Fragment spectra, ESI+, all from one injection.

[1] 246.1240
Major (10-100%): m/z 114.092 [C6H12NO+], 165.079 [C9H11NO2+•], 186.113, 228.124
Minor (0-10%): m/z 84.081 [C5H10N+], 85.029 [C4H5O2+], 85.065 [C5H9O+], 96.081 [C6H10N+], 100.076 [C5H10NO+], 156.102, 164.071 [C9H10NO2+ (C4H6N2 lost)], 168.102 [C9H14NO2+ (C4H2N2 lost)], 172.076, 191.769, 202.064, 205.090, 228.067
Annotation: [M+H]+ of C13H15N3O2, probably 4-Acetamidoantipyrine, CC(=O)Nc1c(C)n(C)n(-c2ccccc2)c1=O. Likely class: Azoles. A better scan would help confirm this. RT 8.8 min.
Ranked candidates for C13H15N3O2 [M+H]+: 4-Acetamidoantipyrine, CC(=O)Nc1c(C)n(C)n(-c2ccccc2)c1=O: 86% | something else: 14%

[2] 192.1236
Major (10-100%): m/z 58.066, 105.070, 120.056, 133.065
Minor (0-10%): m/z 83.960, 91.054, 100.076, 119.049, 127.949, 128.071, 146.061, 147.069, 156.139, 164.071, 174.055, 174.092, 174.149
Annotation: Tentative composition C8H18NO4+. This spectrum alone may not be enough to confirm it. RT 8.9 min.

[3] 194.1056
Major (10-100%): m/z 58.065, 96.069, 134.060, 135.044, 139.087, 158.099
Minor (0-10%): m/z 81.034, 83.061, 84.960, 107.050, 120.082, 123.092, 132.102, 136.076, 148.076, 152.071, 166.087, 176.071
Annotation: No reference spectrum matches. No formula scored well. By mass alone: 152.071 C8H10NO2+, 139.087 C7H11N2O+, 83.061 C4H7N2+, 58.065 C3H8N+. RT 8.8 min.

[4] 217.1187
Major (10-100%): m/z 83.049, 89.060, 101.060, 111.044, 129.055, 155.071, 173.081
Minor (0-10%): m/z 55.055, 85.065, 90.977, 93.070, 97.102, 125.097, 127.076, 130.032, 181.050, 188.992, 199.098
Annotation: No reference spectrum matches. No formula scored well. By mass alone: 173.081 C8H13O4+, 155.071 C8H11O3+, 129.055 C6H9O3+, 125.097 C8H13O+, 111.044 C6H7O2+, 101.060 C5H9O2+, 97.102 C7H13+, 93.070 C7H9+, 89.060 C4H9O2+, 83.049 C5H7O+, 55.055 C4H7+. RT 8.8 min.

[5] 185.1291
Major (10-100%): m/z 69.070 [C5H9+], 93.070 [C7H9+ (C2H8N2O2 lost)], 102.092 [C5H12NO+ (C4H5NO lost)], 103.095, 107.086 [C8H11+ (CH6N2O2 lost)], 108.962, 111.044 [C6H7O2+ (C3H10N2 lost)], 112.076 [C6H10NO+ (C3H7NO lost)], 121.065 [C8H9O+ (CH8N2O lost)], 121.102, 123.044, 125.060 [C7H9O2+ (C2H8N2 lost)], 125.097 [C8H13O+ (CH4N2O lost)], 137.060, 149.060, 167.054, 167.107, 185.130 [precursor]
Annotation: Tentative composition C9H17N2O2+. RT 8.8 min.

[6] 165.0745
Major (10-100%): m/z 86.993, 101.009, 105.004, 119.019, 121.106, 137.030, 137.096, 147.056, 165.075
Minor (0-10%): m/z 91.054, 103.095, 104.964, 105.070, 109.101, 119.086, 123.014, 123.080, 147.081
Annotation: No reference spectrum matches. No formula scored well. By mass alone: 119.086 C9H11+, 105.070 C8H9+, 91.054 C7H7+. RT 8.8 min.

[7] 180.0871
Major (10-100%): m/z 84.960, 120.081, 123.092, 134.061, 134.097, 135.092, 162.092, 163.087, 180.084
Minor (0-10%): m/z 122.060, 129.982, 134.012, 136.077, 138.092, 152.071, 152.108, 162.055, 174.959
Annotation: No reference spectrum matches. No formula scored well. RT 8.8 min.

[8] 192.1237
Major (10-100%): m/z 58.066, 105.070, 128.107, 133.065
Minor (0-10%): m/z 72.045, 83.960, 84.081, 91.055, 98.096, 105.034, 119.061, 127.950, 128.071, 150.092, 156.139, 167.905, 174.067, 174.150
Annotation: Tentative composition C8H18NO4+. This spectrum alone may not be enough to confirm it. RT 8.8 min.

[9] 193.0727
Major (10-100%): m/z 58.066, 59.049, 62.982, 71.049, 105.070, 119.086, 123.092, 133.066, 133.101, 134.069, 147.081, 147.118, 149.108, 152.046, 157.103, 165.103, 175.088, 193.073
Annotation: Tentative composition C8H9N4O2+. A better scan would help confirm this. RT 8.8 min.

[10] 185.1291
Major (10-100%): m/z 88.022, 88.953, 93.070 [C7H9+ (C2H8N2O2 lost)], 102.092 [C5H12NO+ (C4H5NO lost)], 103.095, 107.086 [C8H11+ (CH6N2O2 lost)], 108.962, 109.065 [C7H9O+ (C2H8N2O lost)], 111.044 [C6H7O2+ (C3H10N2 lost)], 112.076 [C6H10NO+ (C3H7NO lost)], 121.065 [C8H9O+ (CH8N2O lost)], 121.102, 123.044, 125.096 [C8H13O+ (CH4N2O lost)], 137.060, 149.060, 167.054, 185.130 [precursor]
Annotation: Tentative composition C9H17N2O2+. RT 8.8 min.

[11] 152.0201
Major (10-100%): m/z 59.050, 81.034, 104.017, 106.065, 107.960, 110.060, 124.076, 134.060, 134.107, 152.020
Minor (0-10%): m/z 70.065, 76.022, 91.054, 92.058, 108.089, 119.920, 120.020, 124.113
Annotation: Tentative composition C4H10NOS2+. A better scan would help confirm this. RT 8.8 min.

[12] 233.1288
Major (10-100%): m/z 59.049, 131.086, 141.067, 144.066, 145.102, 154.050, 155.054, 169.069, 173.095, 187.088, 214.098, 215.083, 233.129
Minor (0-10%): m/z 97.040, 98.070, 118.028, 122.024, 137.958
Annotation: Tentative composition C13H17N2O2+. A better scan would help confirm this. RT 8.8 min.

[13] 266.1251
Major (10-100%): m/z 59.049 [C3H7O+], 150.078 [C6H8N5+], 182.050, 194.050
Minor (0-10%): m/z 51.972, 60.053, 71.049 [C4H7O+], 99.045 [C5H7O2+], 117.055 [C5H9O3+], 132.075, 136.062 [C5H6N5+], 220.099, 248.093
Annotation: Ion C11H16N5O3+, likely [M+H]+ of C11H15N5O3; structure open. Likely class: Purine nucleosides. A better scan would help confirm this. RT 8.8 min.
Ranked candidates for C11H15N5O3 [M+H]+: N6-Methyl-deoxyadenosine, CNc1ncnc2c1ncn2C1CC(O)C(CO)O1: 18% | something else: 82%

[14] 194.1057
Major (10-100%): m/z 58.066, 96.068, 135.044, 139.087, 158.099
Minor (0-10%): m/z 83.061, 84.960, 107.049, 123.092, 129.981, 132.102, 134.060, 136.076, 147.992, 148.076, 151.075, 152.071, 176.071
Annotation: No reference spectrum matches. No formula scored well. By mass alone: 152.071 C8H10NO2+, 139.087 C7H11N2O+, 136.076 C8H10NO+, 123.092 C7H11N2+, 83.061 C4H7N2+, 58.066 C3H8N+. RT 8.8 min.

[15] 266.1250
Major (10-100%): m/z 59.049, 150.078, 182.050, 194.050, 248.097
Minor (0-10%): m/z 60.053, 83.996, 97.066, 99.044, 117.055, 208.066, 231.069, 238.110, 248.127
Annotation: Composition C11H16N5O3+; not identified further. A better scan would help confirm this. Much of the strong signal is not assigned to this ion. RT 8.7 min.

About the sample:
Mass spectrometer: Q Exactive
Preparation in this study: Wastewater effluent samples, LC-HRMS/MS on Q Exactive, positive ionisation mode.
Method: positive mode LC-MS/MS Q Exactive
Material: wastewater effluent
Project: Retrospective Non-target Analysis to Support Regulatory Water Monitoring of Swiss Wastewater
